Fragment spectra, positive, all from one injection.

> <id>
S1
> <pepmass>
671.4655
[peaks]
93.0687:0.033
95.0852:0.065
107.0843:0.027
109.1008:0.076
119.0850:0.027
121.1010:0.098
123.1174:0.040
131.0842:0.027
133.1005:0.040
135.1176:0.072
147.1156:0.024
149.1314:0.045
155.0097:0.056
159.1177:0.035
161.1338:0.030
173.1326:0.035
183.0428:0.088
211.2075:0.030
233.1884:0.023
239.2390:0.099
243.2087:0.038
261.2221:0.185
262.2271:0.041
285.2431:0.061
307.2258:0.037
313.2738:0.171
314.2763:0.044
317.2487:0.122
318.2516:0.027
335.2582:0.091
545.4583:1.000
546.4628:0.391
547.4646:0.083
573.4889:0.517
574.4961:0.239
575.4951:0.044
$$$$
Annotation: Tentatively CCC=CCC=CCC=CCCCCCCCC(=O)OC(COC(=O)CCCCCCCCCCCCC)COP(=O)(O)OCC or a related isomer (C37H67O8P, [M+H]+). Class: Glycerophospholipids. It comes off at 11.1 min.
Assigned peaks: m/z 95.0852 C7H11+; m/z 109.1008 C8H13+; m/z 121.1010 C9H13+; m/z 135.1176 C10H15+; m/z 149.1314 C11H17+; m/z 155.0097 C3H8O5P+; m/z 261.2221 C18H29O+; m/z 285.2431 C17H33O3+; m/z 313.2738 C19H37O3+; m/z 317.2487 C21H33O2+; m/z 335.2582 C21H35O3+; m/z 545.4583 C35H61O4+; m/z 573.4889 C37H65O4+; m/z 574.4961 C37H66O4+•
Candidates for C37H67O8P [M+H]+, with the chance of each: CCC=CCC=CCC=CCCCCCCCC(=O)OC(COC(=O)CCCCCCCCCCCCC)COP(=O)(O)OCC, p=0.52; CCC=CCC=CCC=CCCCCCC(=O)OC(COC(=O)CCCCCCCCCCCCCCC)COP(=O)(O)OCC, p=0.05; other, p=0.43

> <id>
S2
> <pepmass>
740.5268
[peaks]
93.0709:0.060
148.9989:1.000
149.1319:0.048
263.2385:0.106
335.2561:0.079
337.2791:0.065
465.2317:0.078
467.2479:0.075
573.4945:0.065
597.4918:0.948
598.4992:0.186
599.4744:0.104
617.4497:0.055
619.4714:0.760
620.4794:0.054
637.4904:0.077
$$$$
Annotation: Ion formula probably C41H75NO8P+. Class: Glycerophospholipids. It comes off at 11.2 min.
Assigned peaks: m/z 93.0709 C7H9+; m/z 148.9989 C4H6O4P+; m/z 149.1319 C11H17+; m/z 263.2385 C18H31O+; m/z 335.2561 C21H35O3+; m/z 597.4918 C39H65O4+; m/z 617.4497 C34H66O7P+; m/z 619.4714 C34H68O7P+; m/z 620.4794 C37H67NO4P+

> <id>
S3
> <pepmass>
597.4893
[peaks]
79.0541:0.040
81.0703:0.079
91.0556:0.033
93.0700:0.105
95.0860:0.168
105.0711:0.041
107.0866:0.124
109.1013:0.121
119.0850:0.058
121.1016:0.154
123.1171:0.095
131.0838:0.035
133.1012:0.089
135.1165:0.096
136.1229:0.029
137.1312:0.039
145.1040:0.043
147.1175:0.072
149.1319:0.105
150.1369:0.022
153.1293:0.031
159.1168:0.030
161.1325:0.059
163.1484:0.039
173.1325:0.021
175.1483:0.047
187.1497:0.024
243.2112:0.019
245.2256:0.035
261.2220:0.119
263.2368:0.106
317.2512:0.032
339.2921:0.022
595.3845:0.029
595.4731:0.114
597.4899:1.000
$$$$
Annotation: Ion formula probably C39H65O4+. It comes off at 11.1 min.
Assigned peaks: m/z 79.0541 C6H7+; m/z 81.0703 C6H9+; m/z 93.0700 C7H9+; m/z 95.0860 C7H11+; m/z 105.0711 C8H9+; m/z 107.0866 C8H11+; m/z 109.1013 C8H13+; m/z 119.0850 C9H11+; m/z 121.1016 C9H13+; m/z 123.1171 C9H15+; m/z 133.1012 C10H13+; m/z 135.1165 C10H15+; m/z 137.1312 C10H17+; m/z 147.1175 C11H15+; m/z 149.1319 C11H17+; m/z 159.1168 C12H15+; m/z 161.1325 C12H17+; m/z 163.1484 C12H19+; m/z 173.1325 C13H17+; m/z 175.1483 C13H19+; m/z 243.2112 C18H27+; m/z 245.2256 C18H29+; m/z 261.2220 C18H29O+; m/z 263.2368 C18H31O+; m/z 597.4899 C39H65O4+ precursor

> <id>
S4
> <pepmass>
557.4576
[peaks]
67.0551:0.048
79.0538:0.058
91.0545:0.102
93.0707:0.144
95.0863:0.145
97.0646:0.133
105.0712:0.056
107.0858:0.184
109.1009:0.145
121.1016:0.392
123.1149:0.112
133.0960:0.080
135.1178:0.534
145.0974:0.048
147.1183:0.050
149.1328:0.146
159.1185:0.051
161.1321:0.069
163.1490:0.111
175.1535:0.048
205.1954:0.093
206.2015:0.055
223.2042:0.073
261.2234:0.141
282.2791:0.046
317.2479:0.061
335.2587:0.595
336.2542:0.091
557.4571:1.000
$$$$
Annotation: Ion formula probably C36H61O4+. It comes off at 11.0 min.
Assigned peaks: m/z 67.0551 C5H7+; m/z 79.0538 C6H7+; m/z 91.0545 C7H7+; m/z 93.0707 C7H9+; m/z 95.0863 C7H11+; m/z 97.0646 C6H9O+; m/z 107.0858 C8H11+; m/z 109.1009 C8H13+; m/z 121.1016 C9H13+; m/z 135.1178 C10H15+; m/z 149.1328 C11H17+; m/z 161.1321 C12H17+; m/z 163.1490 C12H19+; m/z 205.1954 C15H25+; m/z 223.2042 C15H27O+; m/z 317.2479 C21H33O2+; m/z 335.2587 C21H35O3+; m/z 557.4571 C36H61O4+ precursor

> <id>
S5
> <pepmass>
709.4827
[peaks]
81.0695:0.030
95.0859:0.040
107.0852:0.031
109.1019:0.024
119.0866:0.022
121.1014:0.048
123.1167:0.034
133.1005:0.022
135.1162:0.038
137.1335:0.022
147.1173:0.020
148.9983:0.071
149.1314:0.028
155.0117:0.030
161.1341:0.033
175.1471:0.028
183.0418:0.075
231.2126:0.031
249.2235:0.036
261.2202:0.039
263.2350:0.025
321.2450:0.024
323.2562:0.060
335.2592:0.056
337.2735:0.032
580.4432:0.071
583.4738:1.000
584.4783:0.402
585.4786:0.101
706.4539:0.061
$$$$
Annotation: Tentatively CCC=CCC=CCC=CCCCCCCCC(=O)OC(COC(=O)CCCCCCCC=CCC=CCCCC)COP(=O)(O)OCC or a related isomer (C40H69O8P, [M+H]+). Class: Glycerophospholipids. It comes off at 11.0 min.
Assigned peaks: m/z 121.1014 C9H13+; m/z 183.0418 C5H12O5P+; m/z 323.2562 C20H35O3+; m/z 335.2592 C21H35O3+
Candidates for C40H69O8P [M+H]+, with the chance of each: CCC=CCC=CCC=CCCCCCCCC(=O)OC(COC(=O)CCCCCCCC=CCC=CCCCC)COP(=O)(O)OCC, p=0.32; CCC=CCC=CCC=CCCCCCC(=O)OC(COC(=O)CCCCCCCC=CCC=CCCCCCC)COP(=O)(O)OCC, p=0.17; CCC=CCC=CCC=CCC=CCCCCCCCCC(=O)OC(COC(=O)CCCCCCCC=CCCC)COP(=O)(O)OCC, p=0.08; CCC=CCC=CCC=CCC=CCCCCCCC(=O)OC(COC(=O)CCCCCCCC=CCCCCC)COP(=O)(O)OCC, p=0.06; CCC=CCC=CCC=CCC=CCCCCC(=O)OC(COC(=O)CCCCCCCC=CCCCCCCC)COP(=O)(O)OCC, p=0.06; other, p=0.31

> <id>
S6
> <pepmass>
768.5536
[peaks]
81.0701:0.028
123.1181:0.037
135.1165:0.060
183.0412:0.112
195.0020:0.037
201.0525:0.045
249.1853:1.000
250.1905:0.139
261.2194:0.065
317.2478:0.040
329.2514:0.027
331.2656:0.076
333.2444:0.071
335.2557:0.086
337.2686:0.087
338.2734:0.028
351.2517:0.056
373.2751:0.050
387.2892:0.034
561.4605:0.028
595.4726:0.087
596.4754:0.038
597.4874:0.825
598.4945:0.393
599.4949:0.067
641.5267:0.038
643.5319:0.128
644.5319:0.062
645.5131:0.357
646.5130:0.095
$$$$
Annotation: Ion formula probably C43H79NO8P+. It comes off at 11.2 min.
Assigned peaks: m/z 135.1165 C10H15+; m/z 183.0412 C5H12O5P+; m/z 201.0525 C5H14O6P+; m/z 249.1853 C16H25O2+; m/z 261.2194 C18H29O+; m/z 317.2478 C21H33O2+; m/z 335.2557 C21H35O3+; m/z 351.2517 C21H35O4+; m/z 373.2751 C24H37O3+; m/z 643.5319 C41H71O5+; m/z 646.5130 C36H73NO6P+

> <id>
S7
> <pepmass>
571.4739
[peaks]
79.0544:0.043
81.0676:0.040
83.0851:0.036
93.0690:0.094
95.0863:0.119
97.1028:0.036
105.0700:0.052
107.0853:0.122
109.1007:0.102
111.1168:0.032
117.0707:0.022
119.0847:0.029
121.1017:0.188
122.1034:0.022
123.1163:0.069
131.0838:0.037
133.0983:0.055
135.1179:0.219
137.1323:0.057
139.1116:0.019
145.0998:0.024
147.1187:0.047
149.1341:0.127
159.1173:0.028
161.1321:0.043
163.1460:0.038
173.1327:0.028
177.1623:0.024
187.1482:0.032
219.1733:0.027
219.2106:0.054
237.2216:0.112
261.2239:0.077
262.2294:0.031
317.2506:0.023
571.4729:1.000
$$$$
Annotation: Ion formula probably C37H63O4+. It comes off at 11.1 min.
Assigned peaks: m/z 79.0544 C6H7+; m/z 83.0851 C6H11+; m/z 93.0690 C7H9+; m/z 95.0863 C7H11+; m/z 105.0700 C8H9+; m/z 107.0853 C8H11+; m/z 109.1007 C8H13+; m/z 111.1168 C8H15+; m/z 117.0707 C9H9+; m/z 119.0847 C9H11+; m/z 121.1017 C9H13+; m/z 123.1163 C9H15+; m/z 135.1179 C10H15+; m/z 137.1323 C10H17+; m/z 139.1116 C9H15O+; m/z 159.1173 C12H15+; m/z 161.1321 C12H17+; m/z 173.1327 C13H17+; m/z 177.1623 C13H21+; m/z 187.1482 C14H19+; m/z 219.1733 C15H23O+; m/z 219.2106 C16H27+; m/z 237.2216 C16H29O+; m/z 571.4729 C37H63O4+ precursor

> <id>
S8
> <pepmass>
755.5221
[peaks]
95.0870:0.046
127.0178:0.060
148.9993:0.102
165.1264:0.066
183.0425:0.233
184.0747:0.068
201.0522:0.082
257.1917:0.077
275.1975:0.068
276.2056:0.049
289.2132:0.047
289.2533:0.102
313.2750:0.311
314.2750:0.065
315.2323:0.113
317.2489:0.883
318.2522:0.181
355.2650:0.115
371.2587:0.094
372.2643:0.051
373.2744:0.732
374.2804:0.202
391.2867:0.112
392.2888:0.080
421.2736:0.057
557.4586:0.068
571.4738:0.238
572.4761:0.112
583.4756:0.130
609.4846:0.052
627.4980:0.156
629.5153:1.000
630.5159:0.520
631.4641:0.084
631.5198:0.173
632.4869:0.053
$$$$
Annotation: Ion formula probably C42H76O9P+. It comes off at 11.0 min.
Assigned peaks: m/z 148.9993 C4H6O4P+; m/z 165.1264 C11H17O+; m/z 183.0425 C5H12O5P+; m/z 201.0522 C5H14O6P+; m/z 257.1917 C18H25O+; m/z 289.2533 C20H33O+; m/z 313.2750 C19H37O3+; m/z 315.2323 C21H31O2+; m/z 317.2489 C21H33O2+; m/z 355.2650 C24H35O2+; m/z 371.2587 C24H35O3+; m/z 373.2744 C24H37O3+; m/z 391.2867 C24H39O4+; m/z 421.2736 C21H42O6P+; m/z 557.4586 C36H61O4+; m/z 571.4738 C37H63O4+; m/z 583.4756 C38H63O4+; m/z 629.5153 C40H69O5+; m/z 630.5159 C40H71O3P+•

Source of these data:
Source given for the study: food metagenome
MS platform: maXis
Treatment: raw
Method: C18 RP-UHPLC, maXis Impact QTOF, positive mode
Extract: ethanol
Material: brussel sprout
Title: Qiime2 Metabolomics Plugin - Tutorial - Categorical Data
